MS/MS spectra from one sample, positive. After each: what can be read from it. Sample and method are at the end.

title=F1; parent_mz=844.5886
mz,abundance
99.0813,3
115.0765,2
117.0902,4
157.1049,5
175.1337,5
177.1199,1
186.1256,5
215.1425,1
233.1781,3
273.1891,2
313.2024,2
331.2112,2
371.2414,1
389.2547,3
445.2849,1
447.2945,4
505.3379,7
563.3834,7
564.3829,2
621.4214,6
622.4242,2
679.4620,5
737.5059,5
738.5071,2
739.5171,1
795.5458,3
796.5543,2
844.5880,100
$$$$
Low-mass fragments fit 115.0765 C6H11O2+, 99.0813 C6H11O+. Formula: undetermined. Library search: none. Eluted at 10.0 min.

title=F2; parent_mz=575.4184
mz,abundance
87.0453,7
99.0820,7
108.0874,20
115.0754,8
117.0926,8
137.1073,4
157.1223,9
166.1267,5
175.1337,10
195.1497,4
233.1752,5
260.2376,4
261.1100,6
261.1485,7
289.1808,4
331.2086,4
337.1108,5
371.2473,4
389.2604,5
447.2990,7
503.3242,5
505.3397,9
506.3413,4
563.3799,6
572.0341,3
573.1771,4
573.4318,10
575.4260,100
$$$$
Low-mass fragments fit 137.1073 C8H13N2+, 87.0453 C4H7O2+. Formula: undetermined. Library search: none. Eluted at 10.2 min.

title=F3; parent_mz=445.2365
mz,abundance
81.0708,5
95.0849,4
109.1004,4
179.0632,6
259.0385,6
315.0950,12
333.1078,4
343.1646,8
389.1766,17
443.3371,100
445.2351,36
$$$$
Tentative composition C20H39NaO7P+. Much of the strong signal is not assigned to this ion. Eluted at 9.8 min.

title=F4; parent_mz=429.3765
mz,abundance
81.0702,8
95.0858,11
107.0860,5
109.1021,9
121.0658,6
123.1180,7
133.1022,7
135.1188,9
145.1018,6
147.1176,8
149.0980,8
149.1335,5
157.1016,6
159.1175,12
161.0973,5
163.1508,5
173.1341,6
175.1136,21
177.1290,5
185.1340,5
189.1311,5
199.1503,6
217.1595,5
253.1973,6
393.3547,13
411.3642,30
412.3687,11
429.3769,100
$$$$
Mass differences fit H2O to 411.3642, 2 H2O to 393.3547. Low-mass fragments fit 159.1175 C12H15+, 157.1016 C12H13+, 149.1335 C11H17+, 147.1176 C11H15+, 145.1018 C11H13+, 133.1022 C10H13+, 123.1180 C9H15+, 121.0658 C8H9O+, 109.1021 C8H13+, 107.0860 C8H11+, 95.0858 C7H11+, 81.0702 C6H9+. Formula: undetermined. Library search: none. Eluted at 9.4 min.

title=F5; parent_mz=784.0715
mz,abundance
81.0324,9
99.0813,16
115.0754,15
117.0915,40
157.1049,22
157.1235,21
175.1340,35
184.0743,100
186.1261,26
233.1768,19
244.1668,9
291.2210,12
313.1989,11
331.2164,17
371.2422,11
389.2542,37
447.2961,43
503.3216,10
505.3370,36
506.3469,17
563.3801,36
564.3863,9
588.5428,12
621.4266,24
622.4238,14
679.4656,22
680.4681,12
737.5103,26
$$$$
Low-mass fragments fit 157.1235 C9H17O2+, 99.0813 C6H11O+. Formula: undetermined. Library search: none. Eluted at 9.6 min.

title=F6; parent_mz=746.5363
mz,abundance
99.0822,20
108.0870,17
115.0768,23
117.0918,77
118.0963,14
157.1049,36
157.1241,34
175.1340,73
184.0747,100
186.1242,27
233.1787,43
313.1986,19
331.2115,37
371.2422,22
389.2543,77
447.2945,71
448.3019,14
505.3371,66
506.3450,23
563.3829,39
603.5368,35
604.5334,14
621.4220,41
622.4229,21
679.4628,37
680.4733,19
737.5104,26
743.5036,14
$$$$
Low-mass fragments fit 117.0918 C6H13O2+. Formula: undetermined. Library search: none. Eluted at 9.4 min.

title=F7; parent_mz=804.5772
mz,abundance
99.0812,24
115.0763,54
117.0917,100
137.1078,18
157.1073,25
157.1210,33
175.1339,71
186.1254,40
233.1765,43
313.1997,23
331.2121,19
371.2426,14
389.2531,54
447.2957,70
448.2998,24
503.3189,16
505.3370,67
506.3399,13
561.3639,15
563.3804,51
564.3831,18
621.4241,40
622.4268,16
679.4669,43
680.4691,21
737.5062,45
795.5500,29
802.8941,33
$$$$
Low-mass fragments fit 137.1078 C8H13N2+, 115.0763 C6H11O2+. Formula: undetermined. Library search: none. Eluted at 9.9 min.

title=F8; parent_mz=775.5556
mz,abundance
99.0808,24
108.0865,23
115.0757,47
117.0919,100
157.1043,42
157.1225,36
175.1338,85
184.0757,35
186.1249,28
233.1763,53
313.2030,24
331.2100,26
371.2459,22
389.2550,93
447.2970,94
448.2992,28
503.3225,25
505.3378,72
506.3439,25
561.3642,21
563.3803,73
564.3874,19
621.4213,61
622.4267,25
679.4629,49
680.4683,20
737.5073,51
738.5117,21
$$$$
Low-mass fragments fit 117.0919 C6H13O2+. Formula: undetermined. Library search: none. Eluted at 9.6 min.

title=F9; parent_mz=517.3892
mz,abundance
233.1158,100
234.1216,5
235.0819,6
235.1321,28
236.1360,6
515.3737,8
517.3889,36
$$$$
Likely formula C30H54O5 ([M+Na]+, ion C30H54NaO5+). This scan alone may not settle the call. Eluted at 9.8 min.

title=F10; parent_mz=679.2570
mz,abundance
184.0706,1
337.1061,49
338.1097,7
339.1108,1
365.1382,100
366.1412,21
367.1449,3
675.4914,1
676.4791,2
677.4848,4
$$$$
Candidate ion formulas, none certain: C28H43N2O17+ (84% of fragment height). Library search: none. Eluted at 9.9 min.

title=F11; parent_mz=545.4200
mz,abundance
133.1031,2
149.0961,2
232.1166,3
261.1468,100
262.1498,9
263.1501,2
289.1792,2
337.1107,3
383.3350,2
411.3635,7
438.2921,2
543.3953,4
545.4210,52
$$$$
Likely formula C32H58O5 ([M+Na]+, ion C32H58NaO5+). Eluted at 9.9 min.
Candidates for C32H58O5 [M+Na]+, with the chance of each: CCCCCCCCCCCCCCCCCC(=O)OC1CCC(C)C23OC(C)C(CC(O)C12C)C3O (in silico) (4%); CCCCCCCCCCCCCCCCCC(=O)OC1CCC(O)C2CC(=O)OC(C)CCCCC12 (in silico) (3%); CCCCCCCCCCCCCCCCCOC1OC2OC3(C)CCC4C(C)CCC(C1C)C24OO3 (in silico) (3%); other (90%)
Peak formulas, by exact mass: 411.3635: C29H47O+; 545.4210: precursor

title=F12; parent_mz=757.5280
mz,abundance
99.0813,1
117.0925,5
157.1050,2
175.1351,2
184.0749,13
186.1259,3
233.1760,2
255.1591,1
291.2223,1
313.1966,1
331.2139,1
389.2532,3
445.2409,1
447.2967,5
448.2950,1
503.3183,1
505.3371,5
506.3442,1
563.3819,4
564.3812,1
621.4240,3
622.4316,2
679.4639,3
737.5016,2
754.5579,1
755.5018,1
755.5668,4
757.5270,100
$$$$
Tentative composition C42H75N2NaO6P+. This ion alone may not settle the call. Eluted at 9.4 min.
Peak formulas, by exact mass: 99.0813: C6H11O+; 184.0749: C12H10NO+; 445.2409: C19H39N2NaO6P+; 503.3183: C23H49N2NaO6P+; 757.5270: precursor

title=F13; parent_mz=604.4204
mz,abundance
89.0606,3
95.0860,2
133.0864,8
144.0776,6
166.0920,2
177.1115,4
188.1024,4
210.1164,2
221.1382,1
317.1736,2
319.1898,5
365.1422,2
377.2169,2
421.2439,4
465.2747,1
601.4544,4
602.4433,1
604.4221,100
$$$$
Low-mass fragments fit 95.0860 C7H11+, 89.0606 C4H9O2+. Formula: undetermined. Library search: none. Eluted at 10.4 min.

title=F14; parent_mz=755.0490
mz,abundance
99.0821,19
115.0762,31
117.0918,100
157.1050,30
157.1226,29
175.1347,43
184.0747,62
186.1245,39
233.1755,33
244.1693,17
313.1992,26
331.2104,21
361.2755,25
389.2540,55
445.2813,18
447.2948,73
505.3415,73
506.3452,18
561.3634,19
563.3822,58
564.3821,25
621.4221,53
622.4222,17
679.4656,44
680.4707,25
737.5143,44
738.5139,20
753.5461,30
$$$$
Low-mass fragments fit 117.0918 C6H13O2+, 115.0762 C6H11O2+. Formula: undetermined. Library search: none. Eluted at 9.5 min.

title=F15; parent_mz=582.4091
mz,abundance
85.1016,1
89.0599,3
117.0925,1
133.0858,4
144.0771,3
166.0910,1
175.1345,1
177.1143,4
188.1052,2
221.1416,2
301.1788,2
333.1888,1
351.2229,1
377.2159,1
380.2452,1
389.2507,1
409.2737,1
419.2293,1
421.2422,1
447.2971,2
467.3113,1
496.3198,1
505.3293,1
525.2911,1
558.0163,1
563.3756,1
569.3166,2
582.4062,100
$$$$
Low-mass fragments fit 89.0599 C4H9O2+, 85.1016 C6H13+. Formula: undetermined. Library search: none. Eluted at 10.3 min.

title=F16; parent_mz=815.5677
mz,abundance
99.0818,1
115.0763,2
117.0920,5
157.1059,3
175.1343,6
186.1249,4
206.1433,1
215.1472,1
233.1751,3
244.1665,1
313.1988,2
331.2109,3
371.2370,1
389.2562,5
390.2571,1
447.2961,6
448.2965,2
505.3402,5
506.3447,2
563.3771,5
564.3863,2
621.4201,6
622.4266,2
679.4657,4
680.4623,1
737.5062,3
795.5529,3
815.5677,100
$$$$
Low-mass fragments fit 117.0920 C6H13O2+, 115.0763 C6H11O2+, 99.0818 C6H11O+. Formula: undetermined. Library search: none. Eluted at 9.8 min.

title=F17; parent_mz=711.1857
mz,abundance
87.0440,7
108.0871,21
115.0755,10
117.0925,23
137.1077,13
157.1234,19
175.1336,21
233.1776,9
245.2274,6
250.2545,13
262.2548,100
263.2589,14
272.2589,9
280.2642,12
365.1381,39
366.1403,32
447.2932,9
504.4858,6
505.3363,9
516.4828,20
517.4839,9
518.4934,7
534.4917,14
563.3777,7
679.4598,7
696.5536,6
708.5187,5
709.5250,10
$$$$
Low-mass fragments fit 157.1234 C9H17O2+, 137.1077 C8H13N2+, 87.0440 C4H7O2+. Formula: undetermined. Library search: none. Eluted at 9.5 min.

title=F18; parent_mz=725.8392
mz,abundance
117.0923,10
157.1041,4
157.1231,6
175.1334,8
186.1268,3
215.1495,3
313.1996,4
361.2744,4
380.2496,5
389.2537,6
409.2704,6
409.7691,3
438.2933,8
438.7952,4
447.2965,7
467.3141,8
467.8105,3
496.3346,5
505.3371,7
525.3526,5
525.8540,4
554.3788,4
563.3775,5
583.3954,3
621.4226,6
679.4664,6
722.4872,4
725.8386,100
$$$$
Low-mass fragments fit 157.1231 C9H17O2+, 117.0923 C6H13O2+. Formula: undetermined. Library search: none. Eluted at 9.6 min.

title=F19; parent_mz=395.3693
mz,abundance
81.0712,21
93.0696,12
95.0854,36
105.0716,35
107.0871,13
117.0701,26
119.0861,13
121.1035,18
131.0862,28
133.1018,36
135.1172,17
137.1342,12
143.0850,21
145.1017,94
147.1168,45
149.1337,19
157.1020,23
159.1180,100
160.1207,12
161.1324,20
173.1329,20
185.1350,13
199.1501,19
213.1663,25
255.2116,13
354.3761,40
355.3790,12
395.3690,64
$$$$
Likely formula C29H50O2 ([M+H-2H2O]+, ion C29H47+). Likely class: Steroids and steroid derivatives. Eluted at 10.1 min.
Peak formulas, by exact mass: 81.0712: C6H9+; 93.0696: C7H9+; 95.0854: C7H11+; 117.0701: C9H9+; 119.0861: C9H11+; 131.0862: C10H11+; 133.1018: C10H13+; 135.1172: C10H15+; 143.0850: C11H11+; 145.1017: C11H13+; 147.1168: C11H15+; 149.1337: C11H17+; 157.1020: C12H13+; 159.1180: C12H15+; 161.1324: C12H17+; 173.1329: C13H17+; 255.2116: C19H27+; 395.3690: precursor

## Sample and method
Organism: Homo sapiens
Mass spectrometer: maXis
Preparation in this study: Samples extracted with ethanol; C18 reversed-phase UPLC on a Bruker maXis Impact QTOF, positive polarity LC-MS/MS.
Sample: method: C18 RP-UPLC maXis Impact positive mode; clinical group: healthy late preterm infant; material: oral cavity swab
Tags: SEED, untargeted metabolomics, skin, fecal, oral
